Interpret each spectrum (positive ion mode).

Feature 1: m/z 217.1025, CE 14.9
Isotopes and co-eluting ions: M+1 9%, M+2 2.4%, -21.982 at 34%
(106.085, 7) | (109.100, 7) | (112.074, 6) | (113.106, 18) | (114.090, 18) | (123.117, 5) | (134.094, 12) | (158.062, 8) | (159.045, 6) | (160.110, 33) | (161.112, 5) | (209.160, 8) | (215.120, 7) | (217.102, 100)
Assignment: By mass alone: 113.106 C6H13N2+, 106.085 C4H12NO2+. Retention 75 s.

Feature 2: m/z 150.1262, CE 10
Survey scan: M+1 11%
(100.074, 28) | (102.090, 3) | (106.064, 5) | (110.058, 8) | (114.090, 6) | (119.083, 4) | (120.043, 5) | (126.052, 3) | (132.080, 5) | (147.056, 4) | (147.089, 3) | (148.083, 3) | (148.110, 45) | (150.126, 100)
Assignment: Ion formula C10H16N+; adduct and structure open. This scan alone may not settle the call. Retention 75 s.

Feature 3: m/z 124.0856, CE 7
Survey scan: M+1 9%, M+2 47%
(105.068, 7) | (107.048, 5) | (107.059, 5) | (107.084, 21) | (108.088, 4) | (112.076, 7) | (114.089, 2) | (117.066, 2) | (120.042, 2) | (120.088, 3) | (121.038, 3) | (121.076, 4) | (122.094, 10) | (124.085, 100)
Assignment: Ion formula probably C6H10N3+. The call may need more than this one scan. Retention 76 s.

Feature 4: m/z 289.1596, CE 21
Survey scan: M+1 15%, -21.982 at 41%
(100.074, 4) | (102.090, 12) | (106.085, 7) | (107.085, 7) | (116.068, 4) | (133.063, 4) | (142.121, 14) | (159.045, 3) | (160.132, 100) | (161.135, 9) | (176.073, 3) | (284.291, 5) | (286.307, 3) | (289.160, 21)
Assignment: By mass alone: 107.085 C8H11+, 106.085 C4H12NO2+. Retention 76 s.

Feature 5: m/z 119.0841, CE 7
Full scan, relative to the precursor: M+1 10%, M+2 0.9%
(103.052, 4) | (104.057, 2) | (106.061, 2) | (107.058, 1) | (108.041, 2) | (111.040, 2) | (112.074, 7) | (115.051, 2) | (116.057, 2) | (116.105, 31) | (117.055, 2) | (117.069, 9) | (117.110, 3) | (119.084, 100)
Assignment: Ion formula C9H11+; adduct and structure open. This scan alone may not settle the call. Retention 78 s.

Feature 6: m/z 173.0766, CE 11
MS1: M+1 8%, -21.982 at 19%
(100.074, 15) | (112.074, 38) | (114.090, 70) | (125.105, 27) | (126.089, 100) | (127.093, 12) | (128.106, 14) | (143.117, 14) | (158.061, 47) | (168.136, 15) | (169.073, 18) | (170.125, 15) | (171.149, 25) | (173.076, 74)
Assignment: Unassigned. Retention 79 s.

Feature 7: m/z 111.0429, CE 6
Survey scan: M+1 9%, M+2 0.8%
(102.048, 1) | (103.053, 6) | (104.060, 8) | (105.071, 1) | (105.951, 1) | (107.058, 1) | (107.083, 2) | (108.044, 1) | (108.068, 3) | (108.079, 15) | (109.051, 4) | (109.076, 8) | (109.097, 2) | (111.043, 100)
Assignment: No annotation. Retention 79 s.

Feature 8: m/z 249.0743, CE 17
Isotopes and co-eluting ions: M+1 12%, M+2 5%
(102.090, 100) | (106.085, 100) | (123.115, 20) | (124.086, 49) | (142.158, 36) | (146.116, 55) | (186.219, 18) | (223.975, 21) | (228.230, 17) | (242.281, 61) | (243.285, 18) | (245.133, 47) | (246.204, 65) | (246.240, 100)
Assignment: By mass alone: 106.085 C4H12NO2+. Retention 79 s.

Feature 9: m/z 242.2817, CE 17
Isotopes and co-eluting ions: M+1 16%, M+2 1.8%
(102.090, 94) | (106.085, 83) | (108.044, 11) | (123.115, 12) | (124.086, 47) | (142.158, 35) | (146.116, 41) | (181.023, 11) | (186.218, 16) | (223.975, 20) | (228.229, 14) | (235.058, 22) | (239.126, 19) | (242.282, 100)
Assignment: Losses from the precursor: C4H8 to 186.218. By mass alone: 142.158 C9H20N+. Retention 80 s.

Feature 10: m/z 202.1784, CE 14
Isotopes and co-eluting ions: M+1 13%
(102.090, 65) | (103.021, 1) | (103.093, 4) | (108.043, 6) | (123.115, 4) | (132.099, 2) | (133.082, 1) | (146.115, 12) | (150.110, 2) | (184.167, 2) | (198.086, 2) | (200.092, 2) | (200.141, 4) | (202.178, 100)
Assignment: Tentatively 4-Hydroxy-1-(2-hydroxyethyl)-2,2,6,6-tetramethylpiperidine, CC1(C)CC(O)CC(C)(C)N1CCO (C11H23NO2, [M+H]+). This scan alone may not settle the call. (p = 0.64). Retention 81 s.
Peak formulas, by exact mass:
  m/z 102.090 C5H12NO+
  m/z 123.115 C9H15+ (C2H9NO2 lost)
  m/z 146.115 C7H16NO2+ (C4H8 lost)
  m/z 202.178 precursor
Chance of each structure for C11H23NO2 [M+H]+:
  4-Hydroxy-1-(2-hydroxyethyl)-2,2,6,6-tetramethylpiperidine, CC1(C)CC(O)CC(C)(C)N1CCO 64%
  something else 36%

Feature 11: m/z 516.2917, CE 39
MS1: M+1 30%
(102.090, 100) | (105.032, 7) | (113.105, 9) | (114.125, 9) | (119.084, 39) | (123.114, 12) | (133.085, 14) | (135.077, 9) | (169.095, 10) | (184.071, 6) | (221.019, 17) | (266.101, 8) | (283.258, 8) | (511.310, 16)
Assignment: By mass alone: 119.084 C9H11+, 113.105 C6H13N2+. Retention 82 s.

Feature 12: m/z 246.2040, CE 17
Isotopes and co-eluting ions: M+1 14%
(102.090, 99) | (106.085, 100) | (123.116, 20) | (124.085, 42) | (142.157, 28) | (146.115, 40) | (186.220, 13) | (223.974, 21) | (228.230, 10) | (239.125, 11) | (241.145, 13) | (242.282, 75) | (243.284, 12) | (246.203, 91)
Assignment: Ion C13H28NO3+, likely [M+H]+ of C13H27NO3; structure open. This scan alone may not settle the call. (p = 0.91). Retention 82 s.
Peak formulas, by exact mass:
  m/z 102.090 C5H12NO+
  m/z 106.085 C4H12NO2+
  m/z 123.116 C9H15+
  m/z 142.157 C9H20N+
  m/z 246.203 precursor
Chance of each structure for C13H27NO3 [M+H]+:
  CC1(C)CC(O)CC(C)(C)N1CCOCCO (in silico) 16%
  CC1(C)CC(OCCO)CC(C)(C)N1CCO 4%
  CC(C)(O)CON1C(C)(C)CC(O)CC1(C)C 3%
  something else 77%

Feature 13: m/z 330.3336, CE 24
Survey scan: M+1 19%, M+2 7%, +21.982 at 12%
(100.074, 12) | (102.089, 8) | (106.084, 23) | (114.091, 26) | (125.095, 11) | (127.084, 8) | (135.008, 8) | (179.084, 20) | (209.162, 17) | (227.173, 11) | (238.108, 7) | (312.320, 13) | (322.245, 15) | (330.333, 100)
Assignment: Ion formula probably C20H44NO2+. Retention 83 s.

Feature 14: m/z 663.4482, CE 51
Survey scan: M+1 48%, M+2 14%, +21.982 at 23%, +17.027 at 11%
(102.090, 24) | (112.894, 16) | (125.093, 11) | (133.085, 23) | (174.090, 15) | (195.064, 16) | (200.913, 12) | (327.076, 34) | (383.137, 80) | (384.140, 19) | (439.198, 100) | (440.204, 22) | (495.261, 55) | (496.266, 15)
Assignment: [M+H]+ of C42H63O4P; a weak lead is Tris(2,4-di-tert-butylphenyl)phosphate, CC(C)(C)c1ccc(OP(=O)(Oc2ccc(C(C)(C)C)cc2C(C)(C)C)Oc2ccc(C(C)(C)C)cc2C(C)(C)C)c(C(C)(C)C)c1 or something close to it. (p = 0.68). Retention 86 s.
Peak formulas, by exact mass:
  m/z 383.137 C22H24O4P+
  m/z 439.198 C26H32O4P+
  m/z 495.261 C30H40O4P+
Chance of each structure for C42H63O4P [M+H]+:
  Tris(2,4-di-tert-butylphenyl)phosphate, CC(C)(C)c1ccc(OP(=O)(Oc2ccc(C(C)(C)C)cc2C(C)(C)C)Oc2ccc(C(C)(C)C)cc2C(C)(C)C)c(C(C)(C)C)c1 38%
  something else 62%

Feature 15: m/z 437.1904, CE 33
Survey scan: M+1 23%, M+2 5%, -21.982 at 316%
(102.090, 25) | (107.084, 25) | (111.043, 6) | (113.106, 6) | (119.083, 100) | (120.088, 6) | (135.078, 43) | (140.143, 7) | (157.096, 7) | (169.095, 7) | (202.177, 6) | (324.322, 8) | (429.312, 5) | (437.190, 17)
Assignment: Ion formula probably C24H30NaO6+. This ion alone may not settle the call. Retention 89 s.

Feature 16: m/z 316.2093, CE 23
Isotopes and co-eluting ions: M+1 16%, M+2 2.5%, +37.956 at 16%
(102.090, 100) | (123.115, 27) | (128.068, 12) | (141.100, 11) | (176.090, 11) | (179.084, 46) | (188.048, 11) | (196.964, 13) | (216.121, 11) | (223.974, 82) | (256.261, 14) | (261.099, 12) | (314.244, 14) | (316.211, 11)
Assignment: Ion formula C16H30NO5+; adduct and structure open. This scan alone may not settle the call. Retention 90 s.

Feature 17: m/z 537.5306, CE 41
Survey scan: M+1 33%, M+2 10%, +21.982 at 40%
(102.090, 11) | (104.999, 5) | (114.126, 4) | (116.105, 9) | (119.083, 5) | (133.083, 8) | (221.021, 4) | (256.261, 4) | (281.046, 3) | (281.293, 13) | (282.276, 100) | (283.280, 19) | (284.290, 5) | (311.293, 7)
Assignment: Ion formula probably C34H69N2O2+. (p = 0.51). Retention 91 s.
Peak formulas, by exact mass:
  m/z 102.090 C5H12NO+
  m/z 116.105 C6H14NO+
  m/z 256.261 C16H34NO+
  m/z 281.293 C18H37N2+
  m/z 282.276 C18H36NO+
  m/z 311.293 C20H39O2+
Chance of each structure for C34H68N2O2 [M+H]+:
  N-[2-(hexadecanoylamino)ethyl]hexadecanamide, CCCCCCCCCCCCCCCC(=O)NCCNC(=O)CCCCCCCCCCCCCCC 27%
  N-[1-(hexadecanoylamino)ethyl]hexadecanamide, CCCCCCCCCCCCCCCC(=O)NC(C)NC(=O)CCCCCCCCCCCCCCC 15%
  something else 58%

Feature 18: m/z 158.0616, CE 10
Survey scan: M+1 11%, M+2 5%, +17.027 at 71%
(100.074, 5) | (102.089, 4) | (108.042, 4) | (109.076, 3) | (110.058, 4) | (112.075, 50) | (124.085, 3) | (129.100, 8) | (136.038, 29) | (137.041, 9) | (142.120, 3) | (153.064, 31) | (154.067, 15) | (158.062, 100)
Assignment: Ion formula probably C7H10NO3+. What was isolated is the M+2 isotope of that ion. Retention 94 s.

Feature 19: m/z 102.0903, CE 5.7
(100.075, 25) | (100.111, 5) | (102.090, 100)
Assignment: Ion formula probably C5H12NO+. The spectrum may be mixed. Retention 94 s.

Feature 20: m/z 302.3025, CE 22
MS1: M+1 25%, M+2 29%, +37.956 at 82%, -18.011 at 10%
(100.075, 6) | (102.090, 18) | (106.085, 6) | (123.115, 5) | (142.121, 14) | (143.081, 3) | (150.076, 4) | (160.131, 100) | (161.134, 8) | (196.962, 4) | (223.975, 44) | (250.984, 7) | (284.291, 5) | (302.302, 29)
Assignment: Ion formula probably C18H40NO2+. This scan alone may not settle the call. (p = 0.84). Retention 95 s.
Peak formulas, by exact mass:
  m/z 100.075 C5H10NO+
  m/z 102.090 C5H12NO+
  m/z 106.085 C4H12NO2+
  m/z 142.121 C8H16NO+
  m/z 160.131 C8H18NO2+
  m/z 284.291 C18H38NO+ (H2O lost)
  m/z 302.302 precursor

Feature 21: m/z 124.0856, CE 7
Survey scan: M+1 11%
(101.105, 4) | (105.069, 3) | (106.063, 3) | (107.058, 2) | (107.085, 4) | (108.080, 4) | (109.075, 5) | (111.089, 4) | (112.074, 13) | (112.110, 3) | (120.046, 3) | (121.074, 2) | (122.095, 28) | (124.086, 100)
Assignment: Ion formula C6H10N3+; adduct and structure open. Possibly formed in the source. Retention 98 s.

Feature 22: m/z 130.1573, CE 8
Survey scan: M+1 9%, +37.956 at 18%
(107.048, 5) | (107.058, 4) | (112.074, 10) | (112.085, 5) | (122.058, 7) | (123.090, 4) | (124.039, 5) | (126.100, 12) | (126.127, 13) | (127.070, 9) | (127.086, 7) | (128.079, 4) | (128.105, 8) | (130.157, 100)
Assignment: Unassigned. Retention 102 s.

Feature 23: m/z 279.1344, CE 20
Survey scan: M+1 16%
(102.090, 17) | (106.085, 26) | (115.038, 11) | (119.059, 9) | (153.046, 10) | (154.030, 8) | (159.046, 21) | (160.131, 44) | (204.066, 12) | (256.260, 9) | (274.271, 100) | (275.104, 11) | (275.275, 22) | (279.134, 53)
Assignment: By mass alone: 119.059 C7H7N2+, 115.038 C5H7O3+, 106.085 C4H12NO2+. Retention 103 s.

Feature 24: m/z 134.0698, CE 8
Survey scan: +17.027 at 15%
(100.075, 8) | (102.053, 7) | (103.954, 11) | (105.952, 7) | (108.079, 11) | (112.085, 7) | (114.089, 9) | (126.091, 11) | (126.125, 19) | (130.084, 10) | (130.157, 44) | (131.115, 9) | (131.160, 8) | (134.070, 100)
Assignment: No confident match or formula. Retention 103 s.

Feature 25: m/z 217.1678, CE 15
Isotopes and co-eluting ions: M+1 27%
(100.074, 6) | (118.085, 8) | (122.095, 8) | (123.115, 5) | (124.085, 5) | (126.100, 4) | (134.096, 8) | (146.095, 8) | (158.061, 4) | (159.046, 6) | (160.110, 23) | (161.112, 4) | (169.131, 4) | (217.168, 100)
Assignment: By mass alone: 160.110 C11H14N+, 146.095 C10H12N+, 134.096 C9H12N+, 123.115 C9H15+, 122.095 C8H12N+. Retention 106 s.

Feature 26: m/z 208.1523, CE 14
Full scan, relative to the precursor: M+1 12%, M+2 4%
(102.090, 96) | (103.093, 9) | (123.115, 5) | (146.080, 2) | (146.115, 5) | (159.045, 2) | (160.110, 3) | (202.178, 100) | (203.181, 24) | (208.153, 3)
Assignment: Ion formula probably C9H22NO4+. This scan alone may not settle the call. Much of the strong signal is not assigned to this ion. Retention 106 s.

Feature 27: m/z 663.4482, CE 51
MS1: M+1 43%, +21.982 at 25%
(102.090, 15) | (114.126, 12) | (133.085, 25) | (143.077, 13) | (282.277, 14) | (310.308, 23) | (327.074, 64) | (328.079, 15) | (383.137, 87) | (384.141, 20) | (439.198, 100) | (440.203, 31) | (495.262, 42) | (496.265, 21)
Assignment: [M+H]+ of C42H63O4P; a weak lead is Tris(2,4-di-tert-butylphenyl)phosphate, CC(C)(C)c1ccc(OP(=O)(Oc2ccc(C(C)(C)C)cc2C(C)(C)C)Oc2ccc(C(C)(C)C)cc2C(C)(C)C)c(C(C)(C)C)c1 or something close to it. (p = 0.69). Retention 109 s.
Peak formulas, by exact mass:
  m/z 327.074 C18H16O4P+
  m/z 383.137 C22H24O4P+
  m/z 439.198 C26H32O4P+
  m/z 495.262 C30H40O4P+
Chance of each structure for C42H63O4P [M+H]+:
  Tris(2,4-di-tert-butylphenyl)phosphate, CC(C)(C)c1ccc(OP(=O)(Oc2ccc(C(C)(C)C)cc2C(C)(C)C)Oc2ccc(C(C)(C)C)cc2C(C)(C)C)c(C(C)(C)C)c1 39%
  something else 61%

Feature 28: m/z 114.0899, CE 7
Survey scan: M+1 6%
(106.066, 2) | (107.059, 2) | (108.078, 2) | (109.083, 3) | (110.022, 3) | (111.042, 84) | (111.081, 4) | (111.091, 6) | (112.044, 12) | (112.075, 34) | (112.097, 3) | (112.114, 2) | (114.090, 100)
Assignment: Ion formula C6H12NO+; adduct and structure open. Possibly formed in the source. Retention 109 s.

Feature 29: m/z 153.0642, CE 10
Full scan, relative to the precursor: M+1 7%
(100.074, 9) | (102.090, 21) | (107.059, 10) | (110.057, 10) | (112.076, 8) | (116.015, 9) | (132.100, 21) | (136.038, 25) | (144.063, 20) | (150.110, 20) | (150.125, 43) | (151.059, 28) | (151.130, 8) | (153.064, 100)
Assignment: Ion formula probably C7H9N2O2+. Much of the strong signal is not assigned to this ion. Retention 109 s.

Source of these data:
Source: Homo sapiens
Acquired on: Agilent 6550 QTOF
Method: HILIC positive mode
Material: follicular fluid
Clinical group: unexplained infertility
Sample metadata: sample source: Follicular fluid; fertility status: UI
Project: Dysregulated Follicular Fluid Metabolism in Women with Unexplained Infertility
